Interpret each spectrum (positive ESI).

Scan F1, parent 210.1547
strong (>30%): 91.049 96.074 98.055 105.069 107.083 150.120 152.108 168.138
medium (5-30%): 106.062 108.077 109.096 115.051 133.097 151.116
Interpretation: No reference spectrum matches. Formula: undetermined. Retention 721 s.

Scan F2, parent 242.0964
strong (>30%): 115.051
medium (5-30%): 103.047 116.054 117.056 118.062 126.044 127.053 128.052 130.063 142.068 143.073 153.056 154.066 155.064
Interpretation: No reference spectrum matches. Candidate ion formulas, none certain: C10H16N3O2S+ (score 0.33, explains 85%). Retention 737 s.

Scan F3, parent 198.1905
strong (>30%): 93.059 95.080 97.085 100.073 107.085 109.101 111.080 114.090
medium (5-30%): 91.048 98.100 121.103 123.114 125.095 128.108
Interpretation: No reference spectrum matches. Formula: undetermined. Retention 713 s.

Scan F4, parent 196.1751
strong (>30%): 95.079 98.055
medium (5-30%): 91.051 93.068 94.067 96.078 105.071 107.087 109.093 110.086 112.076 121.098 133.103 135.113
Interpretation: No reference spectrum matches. Formula: undetermined. Retention 696 s.

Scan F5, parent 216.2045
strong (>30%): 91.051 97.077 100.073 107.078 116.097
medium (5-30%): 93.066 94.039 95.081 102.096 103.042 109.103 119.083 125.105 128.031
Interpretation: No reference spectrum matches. Formula: undetermined. Retention 717 s.

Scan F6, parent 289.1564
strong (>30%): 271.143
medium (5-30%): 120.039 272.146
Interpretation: Likely formula C16H20N2O3 ([M+H]+, ion C16H21N2O3+). This scan alone may not settle the call. (p = 0.87). Retention 679 s.
Ranked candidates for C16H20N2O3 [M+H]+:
  O=C(O)CCCCCCCc1nc(=O)c2ccccc2[nH]1 (in silico): 11%
  none of these: 89%
Fragment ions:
  271.143 C16H19N2O2+ (H2O lost)

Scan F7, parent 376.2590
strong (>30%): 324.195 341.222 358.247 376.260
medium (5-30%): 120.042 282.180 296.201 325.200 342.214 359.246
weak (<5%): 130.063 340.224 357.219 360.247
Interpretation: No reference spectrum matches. Candidate ion formulas, none certain: C21H34N3O3+ (score 0.31, explains 56%); C19H35N3NaO3+ (score 0.10, explains 64%). Losses from the precursor: H2O to 358.247, H2O + NH3 to 341.222. Retention 723 s.

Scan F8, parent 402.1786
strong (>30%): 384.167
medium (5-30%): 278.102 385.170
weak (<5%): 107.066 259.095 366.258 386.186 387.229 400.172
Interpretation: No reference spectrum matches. Formula: undetermined. Losses from the precursor: H2O to 384.167. Retention 736 s.

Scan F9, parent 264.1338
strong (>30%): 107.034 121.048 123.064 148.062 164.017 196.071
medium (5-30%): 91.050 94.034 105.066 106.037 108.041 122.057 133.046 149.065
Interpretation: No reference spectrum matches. Candidate ion formulas, none certain: C13H18N3O3+ (score 0.12, explains 73%). Losses from the precursor: C5H8 to 196.071. Retention 717 s.

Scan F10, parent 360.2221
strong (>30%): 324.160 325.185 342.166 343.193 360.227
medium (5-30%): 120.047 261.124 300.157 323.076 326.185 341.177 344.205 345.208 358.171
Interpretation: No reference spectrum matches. Formula: undetermined. Losses from the precursor: NH3 to 343.193, H2O + NH3 to 325.185. Retention 685 s.

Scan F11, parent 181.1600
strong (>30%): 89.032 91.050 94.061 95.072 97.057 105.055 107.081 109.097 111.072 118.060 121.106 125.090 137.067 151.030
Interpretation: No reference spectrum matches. Formula: undetermined. Retention 715 s.

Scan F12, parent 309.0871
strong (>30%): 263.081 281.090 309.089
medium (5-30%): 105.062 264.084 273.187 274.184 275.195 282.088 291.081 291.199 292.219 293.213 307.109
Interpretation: Tentative composition C17H13N2O4+. (p = 0.69). Retention 724 s.
Ranked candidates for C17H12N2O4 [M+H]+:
  Flazin, O=C(O)c1cc2c([nH]c3ccccc32)c(-c2ccc(CO)o2)n1: 49%
  none of these: 51%
Fragment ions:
  263.081 C16H11N2O2+ (CH2O2 lost)
  281.090 C16H13N2O3+ (CO lost)
  309.089 precursor

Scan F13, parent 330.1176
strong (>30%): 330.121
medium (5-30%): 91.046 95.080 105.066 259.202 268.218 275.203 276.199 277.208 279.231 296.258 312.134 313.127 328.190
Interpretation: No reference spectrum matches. Formula: undetermined. Retention 686 s.

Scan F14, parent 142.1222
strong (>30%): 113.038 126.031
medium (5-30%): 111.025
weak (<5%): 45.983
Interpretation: Tentative composition C8H16NO+. Some main peaks are unassigned, so the spectrum may be mixed. Retention 718 s.

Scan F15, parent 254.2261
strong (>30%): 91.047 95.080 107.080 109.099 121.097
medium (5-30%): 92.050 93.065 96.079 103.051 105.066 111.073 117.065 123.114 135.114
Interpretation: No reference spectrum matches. Formula: undetermined. Retention 681 s.

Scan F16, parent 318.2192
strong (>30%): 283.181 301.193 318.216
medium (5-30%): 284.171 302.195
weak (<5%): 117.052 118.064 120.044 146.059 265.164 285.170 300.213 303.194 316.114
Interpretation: Tentative composition C18H28N3O2+. (p = 0.61). Retention 734 s.
Fragment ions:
  283.181 C18H23N2O+ (H2O + NH3 lost)
  301.193 C18H25N2O2+ (NH3 lost)
  318.216 precursor

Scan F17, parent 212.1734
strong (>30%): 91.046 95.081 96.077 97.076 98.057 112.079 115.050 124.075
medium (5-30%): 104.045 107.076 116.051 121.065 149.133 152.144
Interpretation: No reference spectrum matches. Formula: undetermined. Retention 700 s.

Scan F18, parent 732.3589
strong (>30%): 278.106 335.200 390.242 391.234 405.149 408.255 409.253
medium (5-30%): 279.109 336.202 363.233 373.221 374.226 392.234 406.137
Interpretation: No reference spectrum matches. Candidate ion formulas, none certain: C45H50NO8+ (score 0.16, explains 95%); C36H55NNaO13+ (score 0.12, explains 97%). Losses from the precursor: C12H20O10 to 408.255. Retention 688 s.

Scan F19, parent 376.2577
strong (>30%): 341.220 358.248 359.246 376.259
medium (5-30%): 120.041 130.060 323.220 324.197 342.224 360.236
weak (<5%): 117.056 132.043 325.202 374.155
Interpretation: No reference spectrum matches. Formula: undetermined. Losses from the precursor: H2O to 358.248, H2O + NH3 to 341.220. Retention 667 s.

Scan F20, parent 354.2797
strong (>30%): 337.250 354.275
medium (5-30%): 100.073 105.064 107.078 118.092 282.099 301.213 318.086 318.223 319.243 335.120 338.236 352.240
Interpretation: Composition C24H36NO+; not identified further. Another ion of the same compound would help confirm this. Retention 708 s.

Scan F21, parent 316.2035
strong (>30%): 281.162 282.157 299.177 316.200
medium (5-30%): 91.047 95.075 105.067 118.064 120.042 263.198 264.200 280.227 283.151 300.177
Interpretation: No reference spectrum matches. Formula: undetermined. Losses from the precursor: NH3 to 299.177, HCl to 280.227. Retention 684 s.

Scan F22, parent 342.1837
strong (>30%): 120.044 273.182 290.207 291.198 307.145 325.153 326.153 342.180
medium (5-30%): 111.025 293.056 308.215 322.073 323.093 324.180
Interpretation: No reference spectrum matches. Candidate ion formulas, none certain: C19H24N3O3+ (score 0.16, explains 50%). Losses from the precursor: H2O + NH3 to 307.145. Retention 689 s.

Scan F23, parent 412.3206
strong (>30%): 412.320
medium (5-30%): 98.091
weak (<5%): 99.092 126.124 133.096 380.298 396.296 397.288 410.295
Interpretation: Tentative composition C27H42NO2+. This scan alone may not settle the call. Retention 678 s.

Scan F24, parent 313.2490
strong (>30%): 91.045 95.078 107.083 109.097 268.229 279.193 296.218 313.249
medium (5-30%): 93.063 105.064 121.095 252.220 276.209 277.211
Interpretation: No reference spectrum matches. Formula: undetermined. Losses from the precursor: CH3NO to 268.229. By mass alone: 105.064 C3H9N2O2+. Retention 705 s.

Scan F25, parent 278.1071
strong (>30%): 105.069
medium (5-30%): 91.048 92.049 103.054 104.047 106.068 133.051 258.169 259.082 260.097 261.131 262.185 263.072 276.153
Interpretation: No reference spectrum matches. Candidate ion formulas, none certain: C11H20NO5S+ (score 0.56, explains 59%). Top candidate: [M+H]+ of C11H19NO5S. Under C11H20NO5S+: fragment formulas: 260.097 C11H18NO4S+, 133.051 C5H9O4+, 106.068 C4H12NS+, 105.069 C8H9+, 103.054 C8H7+, 92.049 C6H6N+. Losses from the precursor: H2O to 260.097. Retention 690 s.

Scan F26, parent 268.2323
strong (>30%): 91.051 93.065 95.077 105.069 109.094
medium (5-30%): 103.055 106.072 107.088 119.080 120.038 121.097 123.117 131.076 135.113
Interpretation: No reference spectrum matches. Formula: undetermined. Retention 687 s.

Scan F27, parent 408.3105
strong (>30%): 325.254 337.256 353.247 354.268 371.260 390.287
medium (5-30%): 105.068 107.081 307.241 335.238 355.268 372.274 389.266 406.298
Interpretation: Composition C24H42NO4+; not identified further. Retention 670 s.

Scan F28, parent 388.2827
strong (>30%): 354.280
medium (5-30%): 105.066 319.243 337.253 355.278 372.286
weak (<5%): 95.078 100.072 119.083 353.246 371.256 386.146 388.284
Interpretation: Tentative composition C24H38NO3+. Another ion of the same compound would help confirm this. Retention 705 s.

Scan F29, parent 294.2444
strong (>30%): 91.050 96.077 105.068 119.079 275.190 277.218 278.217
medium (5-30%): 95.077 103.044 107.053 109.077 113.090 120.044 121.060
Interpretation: Tentative composition C18H32NO2+. Some main peaks are unassigned, so the spectrum may be mixed. Retention 734 s.

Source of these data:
The study covers: Salinispora, Pseudomonas stutzeri, Pseudomonas plecoglossicida, Bacillus velezensis
Acquired on: micrOTOF-Q II
Preparation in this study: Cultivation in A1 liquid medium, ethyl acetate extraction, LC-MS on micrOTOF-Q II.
Sample metadata: extract: ethyl acetate; material: culture extract; medium: A1 liquid medium
Title: Dataset Creation from GNPS Molcular Networking - LOTE03
